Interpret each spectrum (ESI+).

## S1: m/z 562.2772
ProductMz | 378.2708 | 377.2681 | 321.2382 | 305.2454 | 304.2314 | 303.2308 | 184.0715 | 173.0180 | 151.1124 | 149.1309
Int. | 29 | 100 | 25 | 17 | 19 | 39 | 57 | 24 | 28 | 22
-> Low-mass fragments fit 151.1124 C10H15O+. No formula scored well. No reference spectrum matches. Observed at 5.1 min.

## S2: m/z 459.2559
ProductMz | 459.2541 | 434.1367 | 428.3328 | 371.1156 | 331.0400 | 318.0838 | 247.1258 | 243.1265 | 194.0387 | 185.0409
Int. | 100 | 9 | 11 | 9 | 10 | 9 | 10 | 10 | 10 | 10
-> Tentative composition C21H40NaO9+. This ion alone may not settle the call. Observed at 5.5 min.

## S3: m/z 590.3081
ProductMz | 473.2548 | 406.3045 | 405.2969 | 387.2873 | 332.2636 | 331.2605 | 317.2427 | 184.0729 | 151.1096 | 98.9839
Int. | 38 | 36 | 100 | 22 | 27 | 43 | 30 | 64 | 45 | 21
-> No formula scored well. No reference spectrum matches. Observed at 5.6 min.

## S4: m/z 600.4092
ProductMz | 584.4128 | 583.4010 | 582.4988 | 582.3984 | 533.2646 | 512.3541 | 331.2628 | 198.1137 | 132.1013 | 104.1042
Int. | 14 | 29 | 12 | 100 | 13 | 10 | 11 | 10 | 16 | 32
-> Tentative composition C32H58NO9+. (p = 0.60). Observed at 5.7 min.
Peak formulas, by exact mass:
- 132.1013: C6H14NO2+
- 331.2628: C22H35O2+
- 582.3984: C32H56NO8+ loss of H2O

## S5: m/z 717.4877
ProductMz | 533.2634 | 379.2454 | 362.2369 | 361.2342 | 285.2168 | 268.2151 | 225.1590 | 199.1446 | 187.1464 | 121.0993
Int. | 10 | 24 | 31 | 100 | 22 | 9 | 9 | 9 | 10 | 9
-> No formula scored well. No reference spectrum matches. Observed at 5.7 min.

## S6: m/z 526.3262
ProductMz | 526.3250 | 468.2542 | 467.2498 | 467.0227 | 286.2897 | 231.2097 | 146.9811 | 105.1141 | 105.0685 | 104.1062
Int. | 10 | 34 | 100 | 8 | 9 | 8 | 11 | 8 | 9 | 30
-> Tentative composition C26H50NNaO6P+. Observed at 6.0 min.

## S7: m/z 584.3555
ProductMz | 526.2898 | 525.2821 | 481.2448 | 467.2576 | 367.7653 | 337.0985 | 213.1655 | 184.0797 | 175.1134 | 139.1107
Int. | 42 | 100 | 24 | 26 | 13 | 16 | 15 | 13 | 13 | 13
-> Mass differences fit C3H9N to 525.2821. No formula scored well. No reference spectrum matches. Observed at 6.0 min.

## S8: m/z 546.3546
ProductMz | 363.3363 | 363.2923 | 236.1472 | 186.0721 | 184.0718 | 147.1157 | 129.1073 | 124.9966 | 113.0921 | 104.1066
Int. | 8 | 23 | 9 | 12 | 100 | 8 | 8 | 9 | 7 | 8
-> Composition C28H53NO7P+; not identified further. Observed at 6.3 min.

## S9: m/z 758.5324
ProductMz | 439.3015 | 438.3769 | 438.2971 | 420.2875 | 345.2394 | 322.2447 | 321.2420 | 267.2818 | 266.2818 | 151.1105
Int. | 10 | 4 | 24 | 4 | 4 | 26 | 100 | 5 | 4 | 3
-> Likely formula C41H76NO9P ([M+H]+, ion C41H77NO9P+). Likely class: Glycerophospholipids. This scan alone may not settle the call. (p = 0.71). Observed at 6.4 min.
Peak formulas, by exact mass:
- 321.2420: C20H33O3+
- 438.2971: C21H45NO6P+

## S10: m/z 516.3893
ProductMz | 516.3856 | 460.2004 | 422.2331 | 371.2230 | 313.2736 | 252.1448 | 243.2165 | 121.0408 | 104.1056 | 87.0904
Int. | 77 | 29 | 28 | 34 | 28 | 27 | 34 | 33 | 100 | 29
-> Tentative composition C28H54NO7+. Observed at 6.5 min.

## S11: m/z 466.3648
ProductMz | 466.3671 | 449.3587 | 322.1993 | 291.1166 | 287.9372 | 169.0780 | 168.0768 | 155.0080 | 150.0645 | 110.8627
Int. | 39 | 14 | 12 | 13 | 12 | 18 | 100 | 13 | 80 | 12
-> No formula scored well. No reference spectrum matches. Observed at 6.7 min.

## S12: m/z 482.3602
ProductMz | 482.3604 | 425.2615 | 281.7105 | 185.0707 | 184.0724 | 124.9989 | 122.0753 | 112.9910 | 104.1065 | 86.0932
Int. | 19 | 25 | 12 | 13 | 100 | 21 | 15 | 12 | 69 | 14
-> Low-mass fragments fit 104.1065 C5H14NO+. Possible markers: 104.1065 (choline). No formula scored well. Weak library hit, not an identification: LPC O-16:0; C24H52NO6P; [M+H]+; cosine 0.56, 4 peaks. Observed at 7.2 min.

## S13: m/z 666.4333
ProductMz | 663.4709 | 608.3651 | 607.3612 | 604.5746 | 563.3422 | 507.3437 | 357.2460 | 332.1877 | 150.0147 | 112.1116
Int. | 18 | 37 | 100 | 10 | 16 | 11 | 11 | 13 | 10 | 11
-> Mass differences fit C3H9N to 607.3612. Low-mass fragments fit 112.1116 C7H14N+. No formula scored well. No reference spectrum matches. Observed at 7.2 min.

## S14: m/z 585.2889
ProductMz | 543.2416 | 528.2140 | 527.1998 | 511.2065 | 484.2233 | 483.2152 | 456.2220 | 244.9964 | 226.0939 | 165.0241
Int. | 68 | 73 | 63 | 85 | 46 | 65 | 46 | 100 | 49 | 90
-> Mass differences fit C3H6 to 543.2416. No formula scored well. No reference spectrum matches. Observed at 7.2 min.

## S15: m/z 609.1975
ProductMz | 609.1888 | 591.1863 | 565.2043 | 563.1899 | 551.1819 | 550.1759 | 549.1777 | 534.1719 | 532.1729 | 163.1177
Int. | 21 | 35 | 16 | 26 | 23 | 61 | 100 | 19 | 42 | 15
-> Mass differences fit H2O to 591.1863, C2H4O2 to 549.1777. No formula scored well. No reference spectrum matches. Observed at 7.2 min.

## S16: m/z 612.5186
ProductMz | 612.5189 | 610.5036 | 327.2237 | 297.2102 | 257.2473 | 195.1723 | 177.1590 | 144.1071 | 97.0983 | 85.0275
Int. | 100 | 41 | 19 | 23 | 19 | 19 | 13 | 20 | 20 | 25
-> Tentative composition C36H70NO6+. Observed at 8.3 min.

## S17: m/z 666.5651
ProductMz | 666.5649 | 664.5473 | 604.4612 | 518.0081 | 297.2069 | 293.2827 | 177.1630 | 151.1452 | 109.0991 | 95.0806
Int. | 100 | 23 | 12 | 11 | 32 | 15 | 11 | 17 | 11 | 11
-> Tentative composition C40H76NO6+. Observed at 8.8 min.

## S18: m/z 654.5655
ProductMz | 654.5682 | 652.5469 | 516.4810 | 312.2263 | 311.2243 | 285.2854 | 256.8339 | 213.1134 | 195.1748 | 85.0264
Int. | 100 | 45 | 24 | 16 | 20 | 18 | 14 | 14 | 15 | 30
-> Tentative composition C39H76NO6+. This scan alone may not settle the call. Observed at 9.1 min.

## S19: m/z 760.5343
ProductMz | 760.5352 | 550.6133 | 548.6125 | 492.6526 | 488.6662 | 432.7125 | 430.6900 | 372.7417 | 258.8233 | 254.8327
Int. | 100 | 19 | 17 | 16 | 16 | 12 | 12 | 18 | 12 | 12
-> Tentative composition C42H75NNaO9+. This ion alone may not settle the call. Some main peaks are unassigned, so the spectrum may be mixed. Observed at 9.5 min.

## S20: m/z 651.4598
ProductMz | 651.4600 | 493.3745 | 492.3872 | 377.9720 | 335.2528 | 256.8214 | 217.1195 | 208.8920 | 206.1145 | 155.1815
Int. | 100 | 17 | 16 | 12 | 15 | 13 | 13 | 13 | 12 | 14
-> Tentative composition C39H64NaO6+. This ion alone may not settle the call. Observed at 10.5 min.

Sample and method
Organism listed for the study: Porites
Instrument: maXis
Run details: method: maXis QTOF
Title: Coral Interface Metabolomics
MassIVE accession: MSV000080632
